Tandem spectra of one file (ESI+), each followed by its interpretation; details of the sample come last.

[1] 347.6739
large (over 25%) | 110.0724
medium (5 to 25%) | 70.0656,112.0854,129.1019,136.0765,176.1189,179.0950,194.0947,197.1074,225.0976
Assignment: Low-mass fragments fit 136.0765 C8H10NO+, 70.0656 C4H8N+. RT 3.0 min.

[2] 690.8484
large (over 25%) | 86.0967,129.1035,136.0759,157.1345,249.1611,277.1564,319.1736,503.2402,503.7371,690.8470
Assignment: Low-mass fragments fit 157.1345 C8H17N2O+, 129.1035 C6H13N2O+, 86.0967 C5H12N+. RT 3.3 min.

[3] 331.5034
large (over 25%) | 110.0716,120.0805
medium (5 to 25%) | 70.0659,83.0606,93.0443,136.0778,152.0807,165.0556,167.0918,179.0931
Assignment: Low-mass fragments fit 120.0805 C8H10N+, 93.0443 C5H5N2+, 83.0606 C4H7N2+, 70.0659 C4H8N+. RT 2.7 min.

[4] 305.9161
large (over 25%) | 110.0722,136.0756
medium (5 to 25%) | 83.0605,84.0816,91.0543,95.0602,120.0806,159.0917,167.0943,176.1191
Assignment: Low-mass fragments fit 95.0602 C5H7N2+, 91.0543 C7H7+, 84.0816 C5H10N+, 83.0605 C4H7N2+. RT 2.8 min.

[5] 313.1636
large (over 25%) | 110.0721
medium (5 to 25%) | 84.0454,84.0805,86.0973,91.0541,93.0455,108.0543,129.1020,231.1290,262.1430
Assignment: Low-mass fragments fit 91.0541 C7H7+, 86.0973 C5H12N+, 84.0805 C5H10N+, 84.0454 C4H6NO+. RT 2.9 min.

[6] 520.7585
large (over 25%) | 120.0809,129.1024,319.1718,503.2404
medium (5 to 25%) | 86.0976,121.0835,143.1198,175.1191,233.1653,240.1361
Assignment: Low-mass fragments fit 120.0809 C8H10N+, 86.0976 C5H12N+. RT 3.0 min.

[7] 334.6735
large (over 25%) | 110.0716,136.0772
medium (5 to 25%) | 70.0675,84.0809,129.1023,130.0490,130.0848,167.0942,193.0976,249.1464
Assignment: Low-mass fragments fit 84.0809 C5H10N+. RT 2.2 min.

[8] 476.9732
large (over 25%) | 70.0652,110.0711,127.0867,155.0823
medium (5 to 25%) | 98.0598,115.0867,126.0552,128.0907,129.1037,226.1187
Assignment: Low-mass fragments fit 115.0867 C5H11N2O+, 110.0711 C5H8N3+, 70.0652 C4H8N+. RT 2.6 min.

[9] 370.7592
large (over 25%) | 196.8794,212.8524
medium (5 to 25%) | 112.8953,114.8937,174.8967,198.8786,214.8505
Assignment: Likely inorganic or metal-containing ion. RT 0.2 min.

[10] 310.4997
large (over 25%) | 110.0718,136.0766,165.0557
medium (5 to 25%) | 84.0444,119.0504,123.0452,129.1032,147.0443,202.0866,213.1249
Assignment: Low-mass fragments fit 84.0444 C4H6NO+. RT 0.8 min.

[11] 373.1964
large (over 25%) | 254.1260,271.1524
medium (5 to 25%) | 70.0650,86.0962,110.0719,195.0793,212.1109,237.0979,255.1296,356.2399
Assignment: Low-mass fragments fit 86.0962 C5H12N+, 70.0650 C4H8N+. RT 2.6 min.

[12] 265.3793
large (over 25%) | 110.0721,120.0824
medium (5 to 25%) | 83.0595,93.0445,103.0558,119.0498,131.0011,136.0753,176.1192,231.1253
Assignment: No annotation. RT 0.9 min.

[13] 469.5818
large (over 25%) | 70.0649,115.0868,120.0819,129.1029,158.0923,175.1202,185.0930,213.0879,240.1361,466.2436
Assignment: Low-mass fragments fit 158.0923 C6H12N3O2+, 129.1029 C6H13N2O+, 120.0819 C8H10N+, 115.0868 C5H11N2O+, 70.0649 C4H8N+. RT 3.2 min.

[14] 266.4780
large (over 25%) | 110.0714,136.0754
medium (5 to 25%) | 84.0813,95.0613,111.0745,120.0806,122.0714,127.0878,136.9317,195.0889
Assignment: Not annotated. RT 0.6 min.

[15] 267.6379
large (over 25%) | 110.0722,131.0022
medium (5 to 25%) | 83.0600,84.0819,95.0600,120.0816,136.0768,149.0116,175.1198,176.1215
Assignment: Unassigned. RT 2.1 min.

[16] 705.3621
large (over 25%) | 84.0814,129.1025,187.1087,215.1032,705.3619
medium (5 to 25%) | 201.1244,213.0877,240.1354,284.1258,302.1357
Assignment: Low-mass fragments fit 84.0814 C5H10N+. RT 3.6 min.

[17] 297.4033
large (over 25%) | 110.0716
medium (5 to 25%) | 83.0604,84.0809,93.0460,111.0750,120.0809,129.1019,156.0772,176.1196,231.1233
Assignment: Low-mass fragments fit 84.0809 C5H10N+, 83.0604 C4H7N2+. RT 2.3 min.

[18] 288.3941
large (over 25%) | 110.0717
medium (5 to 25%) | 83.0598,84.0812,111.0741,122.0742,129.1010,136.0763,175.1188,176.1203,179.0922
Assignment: Low-mass fragments fit 84.0812 C5H10N+, 83.0598 C4H7N2+. RT 2.3 min.

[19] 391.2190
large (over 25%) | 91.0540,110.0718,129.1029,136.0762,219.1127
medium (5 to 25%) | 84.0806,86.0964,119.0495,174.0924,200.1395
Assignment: Formula candidates: C20H31N4O2S+ (score 0.09, explains 86%). Low-mass fragments fit 129.1029 C6H13N2O+, 91.0540 C7H7+, 86.0964 C5H12N+, 84.0806 C5H10N+. RT 3.4 min.

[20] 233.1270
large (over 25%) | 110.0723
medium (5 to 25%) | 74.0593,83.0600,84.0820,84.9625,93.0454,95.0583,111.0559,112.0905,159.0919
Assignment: Low-mass fragments fit 159.0919 C10H11N2+, 111.0559 C5H7N2O+, 93.0454 C5H5N2+, 83.0600 C4H7N2+. RT 0.8 min.

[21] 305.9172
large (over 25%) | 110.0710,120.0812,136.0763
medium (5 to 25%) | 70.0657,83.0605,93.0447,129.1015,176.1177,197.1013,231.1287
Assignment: Low-mass fragments fit 93.0447 C5H5N2+, 83.0605 C4H7N2+, 70.0657 C4H8N+. RT 3.4 min.

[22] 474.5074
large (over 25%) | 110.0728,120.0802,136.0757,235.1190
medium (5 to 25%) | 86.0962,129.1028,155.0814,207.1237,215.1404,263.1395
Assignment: Low-mass fragments fit 129.1028 C6H13N2O+, 120.0802 C8H10N+, 86.0962 C5H12N+. RT 3.9 min.

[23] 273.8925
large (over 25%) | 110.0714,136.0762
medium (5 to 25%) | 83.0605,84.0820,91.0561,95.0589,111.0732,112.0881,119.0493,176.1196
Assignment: No annotation. RT 2.3 min.

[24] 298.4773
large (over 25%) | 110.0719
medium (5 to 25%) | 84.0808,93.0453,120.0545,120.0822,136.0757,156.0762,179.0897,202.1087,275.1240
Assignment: Low-mass fragments fit 93.0453 C5H5N2+, 84.0808 C5H10N+. RT 2.3 min.

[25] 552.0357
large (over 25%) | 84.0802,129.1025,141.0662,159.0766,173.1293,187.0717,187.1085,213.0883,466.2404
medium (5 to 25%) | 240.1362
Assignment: Low-mass fragments fit 159.0766 C6H11N2O3+, 141.0662 C6H9N2O2+, 84.0802 C5H10N+. RT 3.4 min.

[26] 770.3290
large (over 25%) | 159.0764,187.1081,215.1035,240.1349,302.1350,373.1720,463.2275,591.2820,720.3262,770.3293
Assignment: Low-mass fragments fit 159.0764 C6H11N2O3+. RT 1.1 min.

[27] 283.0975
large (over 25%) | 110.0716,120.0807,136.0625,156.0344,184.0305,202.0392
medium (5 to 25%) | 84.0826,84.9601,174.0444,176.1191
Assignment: Reads as calcium adduct ion (CaC11H19N2O4+). A better scan would help confirm this. RT 0.7 min.

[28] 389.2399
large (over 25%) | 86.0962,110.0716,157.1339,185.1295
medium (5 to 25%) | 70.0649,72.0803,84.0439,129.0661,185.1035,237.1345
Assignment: Low-mass fragments fit 129.0661 C5H9N2O2+, 86.0962 C5H12N+, 84.0439 C4H6NO+, 72.0803 C4H10N+, 70.0649 C4H8N+. RT 2.4 min.

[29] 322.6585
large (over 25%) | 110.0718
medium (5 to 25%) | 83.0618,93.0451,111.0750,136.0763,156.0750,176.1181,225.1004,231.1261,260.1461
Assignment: Low-mass fragments fit 93.0451 C5H5N2+. RT 3.3 min.

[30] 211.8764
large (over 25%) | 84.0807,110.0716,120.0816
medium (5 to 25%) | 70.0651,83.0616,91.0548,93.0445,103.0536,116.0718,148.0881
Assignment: No annotation. RT 0.5 min.

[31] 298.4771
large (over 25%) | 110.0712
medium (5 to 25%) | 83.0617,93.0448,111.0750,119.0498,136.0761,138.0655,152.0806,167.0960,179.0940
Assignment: Low-mass fragments fit 93.0448 C5H5N2+. RT 1.2 min.

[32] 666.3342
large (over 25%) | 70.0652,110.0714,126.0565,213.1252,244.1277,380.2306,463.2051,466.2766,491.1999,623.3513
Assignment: Low-mass fragments fit 110.0714 C5H8N3+, 70.0652 C4H8N+. RT 2.7 min.

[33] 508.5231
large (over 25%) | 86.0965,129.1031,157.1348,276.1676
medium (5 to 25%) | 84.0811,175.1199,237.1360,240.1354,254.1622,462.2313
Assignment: Low-mass fragments fit 157.1348 C8H17N2O+, 129.1031 C6H13N2O+, 86.0965 C5H12N+, 84.0811 C5H10N+. RT 3.4 min.

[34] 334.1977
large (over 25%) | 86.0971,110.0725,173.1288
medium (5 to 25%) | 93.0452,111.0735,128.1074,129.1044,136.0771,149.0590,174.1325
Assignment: Low-mass fragments fit 136.0771 C8H10NO+, 93.0452 C5H5N2+, 86.0971 C5H12N+. RT 3.2 min.

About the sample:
Organism: Homo sapiens
Acquired on: maXis
Extract: methanol
Method: Vials
Material: saliva
Treatment: before tooth brushing
Time: time point 1
Title: SEED - Saliva Metabolomics
Accession: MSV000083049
